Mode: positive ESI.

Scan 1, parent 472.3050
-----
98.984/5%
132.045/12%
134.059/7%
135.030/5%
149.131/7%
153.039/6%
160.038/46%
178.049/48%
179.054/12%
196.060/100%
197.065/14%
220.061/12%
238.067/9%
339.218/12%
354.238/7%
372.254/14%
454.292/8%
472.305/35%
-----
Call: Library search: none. Tentative formulas, best first: C26H43NNaO5+ 0.10. Elutes at 630 s.

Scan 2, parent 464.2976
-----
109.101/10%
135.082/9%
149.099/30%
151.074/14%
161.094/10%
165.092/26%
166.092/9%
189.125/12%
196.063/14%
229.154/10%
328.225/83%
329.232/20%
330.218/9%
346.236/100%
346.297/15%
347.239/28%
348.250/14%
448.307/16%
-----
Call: Tentative composition C26H42NO6+. A better scan would help confirm this. Estimated probability 0.70. Elutes at 491 s.
Peak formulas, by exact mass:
109.101 C8H13+
151.074 C9H11O2+
161.094 C11H13O+
165.092 C10H13O2+
189.125 C13H17O+
328.225 C21H30NO2+
329.232 C18H33O5+
346.236 C21H32NO3+
348.250 C21H34NO3+

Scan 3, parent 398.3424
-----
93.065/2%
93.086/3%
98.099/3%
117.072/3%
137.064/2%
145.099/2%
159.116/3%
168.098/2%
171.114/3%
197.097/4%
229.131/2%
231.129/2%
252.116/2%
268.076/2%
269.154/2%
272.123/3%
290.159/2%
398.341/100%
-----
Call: Tentative composition C27H44NO+. Elutes at 405 s.

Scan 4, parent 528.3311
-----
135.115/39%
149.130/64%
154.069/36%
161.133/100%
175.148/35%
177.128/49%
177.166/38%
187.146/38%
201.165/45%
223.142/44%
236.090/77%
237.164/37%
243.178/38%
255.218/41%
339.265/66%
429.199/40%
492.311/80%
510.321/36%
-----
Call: Tentative composition C28H50NO6S+. A better scan would help confirm this. Estimated probability 0.73. Elutes at 470 s.
Peak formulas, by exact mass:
135.115 C10H15+
154.069 C8H12NS+
161.133 C12H17+
175.148 C13H19+
177.128 C12H17O+
187.146 C14H19+
236.090 C12H14NO4+
243.178 C14H27OS+
492.311 C28H46NO4S+ (2 H2O lost)
510.321 C28H48NO5S+ (H2O lost)

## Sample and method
Sample origin: Homo sapiens
Mass spectrometer: maXis
Study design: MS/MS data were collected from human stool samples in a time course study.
Material: stool
Method: maXis instrument, MS/MS
Study: Human Stool Study from Human Stool
Keywords: Human, Time Course, Stool
